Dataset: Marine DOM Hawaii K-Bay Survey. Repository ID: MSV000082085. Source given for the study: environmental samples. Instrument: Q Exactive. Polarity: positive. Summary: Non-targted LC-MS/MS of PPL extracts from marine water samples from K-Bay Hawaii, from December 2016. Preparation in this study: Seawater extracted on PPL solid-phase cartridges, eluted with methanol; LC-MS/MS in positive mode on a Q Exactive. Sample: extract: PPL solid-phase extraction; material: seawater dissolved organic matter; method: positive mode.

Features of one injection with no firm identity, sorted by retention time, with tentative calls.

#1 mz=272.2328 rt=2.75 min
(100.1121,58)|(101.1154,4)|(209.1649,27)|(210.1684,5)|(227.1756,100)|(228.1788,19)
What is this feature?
Fragments with one fitting formula: 100.1121 C6H14N+.

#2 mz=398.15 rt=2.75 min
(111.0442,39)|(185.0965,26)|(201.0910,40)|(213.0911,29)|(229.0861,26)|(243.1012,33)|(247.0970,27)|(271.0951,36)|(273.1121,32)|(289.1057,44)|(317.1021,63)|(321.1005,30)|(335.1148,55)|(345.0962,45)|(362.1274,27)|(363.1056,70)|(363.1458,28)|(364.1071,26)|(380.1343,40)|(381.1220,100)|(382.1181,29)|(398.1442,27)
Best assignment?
Unknown.

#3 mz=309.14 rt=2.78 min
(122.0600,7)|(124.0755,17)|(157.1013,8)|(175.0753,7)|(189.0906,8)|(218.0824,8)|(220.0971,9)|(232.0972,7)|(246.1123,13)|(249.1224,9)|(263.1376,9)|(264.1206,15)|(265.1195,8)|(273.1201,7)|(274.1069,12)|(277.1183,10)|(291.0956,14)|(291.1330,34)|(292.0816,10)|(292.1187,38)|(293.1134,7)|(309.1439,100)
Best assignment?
Probably not a sample metabolite as such: calcium adduct ion, CaC12H29O4S+. (p = 0.65)

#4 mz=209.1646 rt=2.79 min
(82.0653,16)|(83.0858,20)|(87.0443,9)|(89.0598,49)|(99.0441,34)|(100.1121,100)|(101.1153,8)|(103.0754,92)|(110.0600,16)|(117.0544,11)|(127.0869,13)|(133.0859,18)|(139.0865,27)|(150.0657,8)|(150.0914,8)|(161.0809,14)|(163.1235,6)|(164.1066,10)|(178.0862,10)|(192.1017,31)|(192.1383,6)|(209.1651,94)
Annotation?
Fragments with one fitting formula: 100.1121 C6H14N+, 83.0858 C6H11+, 82.0653 C5H8N+.

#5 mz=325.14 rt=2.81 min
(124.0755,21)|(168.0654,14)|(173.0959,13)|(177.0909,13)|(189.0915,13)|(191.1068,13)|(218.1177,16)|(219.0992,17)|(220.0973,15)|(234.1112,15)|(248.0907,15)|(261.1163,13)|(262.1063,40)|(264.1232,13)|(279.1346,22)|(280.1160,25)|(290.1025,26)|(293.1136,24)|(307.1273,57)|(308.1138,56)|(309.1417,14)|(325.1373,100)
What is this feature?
Unknown.

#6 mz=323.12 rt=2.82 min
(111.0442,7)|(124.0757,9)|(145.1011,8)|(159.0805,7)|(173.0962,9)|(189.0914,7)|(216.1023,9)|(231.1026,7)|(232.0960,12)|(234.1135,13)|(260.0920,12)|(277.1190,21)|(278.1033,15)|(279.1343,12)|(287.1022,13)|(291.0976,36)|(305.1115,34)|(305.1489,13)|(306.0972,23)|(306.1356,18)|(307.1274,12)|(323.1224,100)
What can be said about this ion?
Fragments with one fitting formula: 145.1011 C11H13+.

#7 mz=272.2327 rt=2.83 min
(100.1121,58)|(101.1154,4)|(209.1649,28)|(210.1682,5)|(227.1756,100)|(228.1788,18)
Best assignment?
Fragments with one fitting formula: 100.1121 C6H14N+.

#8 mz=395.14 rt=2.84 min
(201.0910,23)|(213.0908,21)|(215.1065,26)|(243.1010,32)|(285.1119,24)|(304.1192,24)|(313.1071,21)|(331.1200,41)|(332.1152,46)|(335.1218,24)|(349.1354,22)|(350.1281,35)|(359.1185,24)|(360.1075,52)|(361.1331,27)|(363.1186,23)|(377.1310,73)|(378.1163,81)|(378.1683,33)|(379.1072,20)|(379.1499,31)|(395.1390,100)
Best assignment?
No confident match or formula.

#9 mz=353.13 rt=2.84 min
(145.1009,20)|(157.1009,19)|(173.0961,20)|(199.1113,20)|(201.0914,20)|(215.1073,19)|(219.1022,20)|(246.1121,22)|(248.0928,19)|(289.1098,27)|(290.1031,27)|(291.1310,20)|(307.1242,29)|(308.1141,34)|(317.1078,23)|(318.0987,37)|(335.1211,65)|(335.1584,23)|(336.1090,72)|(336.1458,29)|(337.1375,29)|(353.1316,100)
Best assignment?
Fragments with one fitting formula: 157.1009 C12H13+, 145.1009 C11H13+.

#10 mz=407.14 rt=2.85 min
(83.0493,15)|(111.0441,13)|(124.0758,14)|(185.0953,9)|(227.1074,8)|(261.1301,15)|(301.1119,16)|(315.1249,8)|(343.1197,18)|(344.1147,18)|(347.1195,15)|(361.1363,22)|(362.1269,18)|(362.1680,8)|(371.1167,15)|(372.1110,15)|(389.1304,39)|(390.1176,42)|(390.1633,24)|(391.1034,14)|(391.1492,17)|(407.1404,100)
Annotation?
No confident match or formula.

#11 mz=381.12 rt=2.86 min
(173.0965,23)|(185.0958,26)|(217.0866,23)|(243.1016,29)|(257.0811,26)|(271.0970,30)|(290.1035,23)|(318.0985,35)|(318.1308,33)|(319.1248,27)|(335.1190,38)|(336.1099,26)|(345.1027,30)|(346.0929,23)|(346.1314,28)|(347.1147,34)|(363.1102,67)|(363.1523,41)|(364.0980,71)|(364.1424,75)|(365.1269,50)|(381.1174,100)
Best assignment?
Likely metal adduct ion. (p = 0.64)

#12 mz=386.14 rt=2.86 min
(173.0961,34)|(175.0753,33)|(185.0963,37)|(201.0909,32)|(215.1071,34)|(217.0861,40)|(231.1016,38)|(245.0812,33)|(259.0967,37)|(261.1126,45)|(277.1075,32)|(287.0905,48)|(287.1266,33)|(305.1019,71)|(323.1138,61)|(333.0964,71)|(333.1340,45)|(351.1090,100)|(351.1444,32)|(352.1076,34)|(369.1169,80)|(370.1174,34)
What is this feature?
Probably not a sample metabolite as such: calcium adduct ion, CaC17H29NO4Cl+. (p = 0.70)

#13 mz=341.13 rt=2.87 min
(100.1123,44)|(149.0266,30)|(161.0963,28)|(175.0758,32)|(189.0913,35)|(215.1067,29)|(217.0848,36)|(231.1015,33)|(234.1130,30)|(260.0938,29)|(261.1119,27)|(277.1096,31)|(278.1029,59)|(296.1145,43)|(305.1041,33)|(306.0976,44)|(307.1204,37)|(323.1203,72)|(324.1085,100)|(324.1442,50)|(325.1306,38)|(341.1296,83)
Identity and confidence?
Likely metal adduct ion. (p = 0.65)

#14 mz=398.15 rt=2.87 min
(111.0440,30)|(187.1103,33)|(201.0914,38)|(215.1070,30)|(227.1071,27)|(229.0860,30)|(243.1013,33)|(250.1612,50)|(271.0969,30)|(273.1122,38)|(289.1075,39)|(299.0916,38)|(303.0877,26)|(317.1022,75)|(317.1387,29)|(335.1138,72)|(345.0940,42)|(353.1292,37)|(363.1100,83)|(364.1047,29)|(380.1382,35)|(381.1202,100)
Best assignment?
Not annotated.

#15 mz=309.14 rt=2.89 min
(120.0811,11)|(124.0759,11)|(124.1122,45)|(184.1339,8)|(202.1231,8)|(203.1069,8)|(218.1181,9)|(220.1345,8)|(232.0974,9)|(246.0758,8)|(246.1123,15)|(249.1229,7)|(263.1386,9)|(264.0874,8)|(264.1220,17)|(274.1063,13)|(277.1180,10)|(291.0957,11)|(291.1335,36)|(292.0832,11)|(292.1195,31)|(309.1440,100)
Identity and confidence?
Fragments with one fitting formula: 124.1122 C8H14N+, 120.0811 C8H10N+. Often a marker: 120.0811 (phenylalanine immonium); isomers are possible.

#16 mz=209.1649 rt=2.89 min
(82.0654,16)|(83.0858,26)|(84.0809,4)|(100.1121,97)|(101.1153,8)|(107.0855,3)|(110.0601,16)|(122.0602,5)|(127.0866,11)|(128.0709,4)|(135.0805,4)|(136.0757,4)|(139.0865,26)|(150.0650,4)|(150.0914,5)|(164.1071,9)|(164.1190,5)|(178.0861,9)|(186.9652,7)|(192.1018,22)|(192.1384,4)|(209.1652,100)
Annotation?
Fragments with one fitting formula: 100.1121 C6H14N+, 83.0858 C6H11+, 82.0654 C5H8N+.

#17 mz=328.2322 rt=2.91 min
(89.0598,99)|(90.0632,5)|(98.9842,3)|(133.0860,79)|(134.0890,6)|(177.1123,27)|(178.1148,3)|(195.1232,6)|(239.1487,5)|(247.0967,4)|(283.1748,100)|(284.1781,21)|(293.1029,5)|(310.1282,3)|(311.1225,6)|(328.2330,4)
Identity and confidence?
Fragments with one fitting formula: 89.0598 C4H9O2+. Often a marker: 89.0598 (polyethylene glycol unit); isomers are possible.

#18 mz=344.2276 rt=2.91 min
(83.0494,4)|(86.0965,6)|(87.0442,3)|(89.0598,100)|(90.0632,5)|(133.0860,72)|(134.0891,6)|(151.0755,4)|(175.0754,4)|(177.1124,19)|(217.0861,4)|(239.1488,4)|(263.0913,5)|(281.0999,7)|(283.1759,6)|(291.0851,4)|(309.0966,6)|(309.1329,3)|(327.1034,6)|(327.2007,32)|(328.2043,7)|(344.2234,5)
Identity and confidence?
Fragments with one fitting formula: 89.0598 C4H9O2+, 86.0965 C5H12N+. Often a marker: 89.0598 (polyethylene glycol unit); isomers are possible.

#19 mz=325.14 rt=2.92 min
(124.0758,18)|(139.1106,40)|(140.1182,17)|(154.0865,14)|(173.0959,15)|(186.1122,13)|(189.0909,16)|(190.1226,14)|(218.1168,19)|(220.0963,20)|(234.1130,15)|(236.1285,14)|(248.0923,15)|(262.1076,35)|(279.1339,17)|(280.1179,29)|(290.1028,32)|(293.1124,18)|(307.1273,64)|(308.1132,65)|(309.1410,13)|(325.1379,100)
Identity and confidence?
Unassigned.

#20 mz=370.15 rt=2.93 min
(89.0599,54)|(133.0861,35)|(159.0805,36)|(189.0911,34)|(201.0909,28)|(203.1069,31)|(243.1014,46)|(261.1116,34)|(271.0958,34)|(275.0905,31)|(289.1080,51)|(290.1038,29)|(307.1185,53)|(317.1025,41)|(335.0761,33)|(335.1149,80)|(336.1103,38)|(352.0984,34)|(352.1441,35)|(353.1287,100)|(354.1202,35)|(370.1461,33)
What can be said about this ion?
Fragments with one fitting formula: 89.0599 C4H9O2+. Often a marker: 89.0599 (polyethylene glycol unit); isomers are possible.

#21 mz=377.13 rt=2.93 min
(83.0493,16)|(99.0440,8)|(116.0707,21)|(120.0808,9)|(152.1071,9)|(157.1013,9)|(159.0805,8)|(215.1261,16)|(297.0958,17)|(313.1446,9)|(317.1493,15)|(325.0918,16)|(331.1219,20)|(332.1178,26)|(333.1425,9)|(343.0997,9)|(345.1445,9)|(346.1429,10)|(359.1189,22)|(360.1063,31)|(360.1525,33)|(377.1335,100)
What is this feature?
Fragments with one fitting formula: 157.1013 C12H13+, 120.0808 C8H10N+, 116.0707 C5H10NO2+. Often a marker: 120.0808 (phenylalanine immonium); isomers are possible.

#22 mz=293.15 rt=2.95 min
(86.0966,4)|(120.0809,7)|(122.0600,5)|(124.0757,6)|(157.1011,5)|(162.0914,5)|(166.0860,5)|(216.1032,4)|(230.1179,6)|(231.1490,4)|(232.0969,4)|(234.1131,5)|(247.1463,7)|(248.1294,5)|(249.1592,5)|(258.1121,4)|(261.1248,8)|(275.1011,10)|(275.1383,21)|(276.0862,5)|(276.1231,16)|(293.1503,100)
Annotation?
Fragments with one fitting formula: 157.1011 C12H13+, 120.0809 C8H10N+, 86.0966 C5H12N+. Often a marker: 120.0809 (phenylalanine immonium), 86.0966 (leucine or isoleucine immonium); isomers are possible.
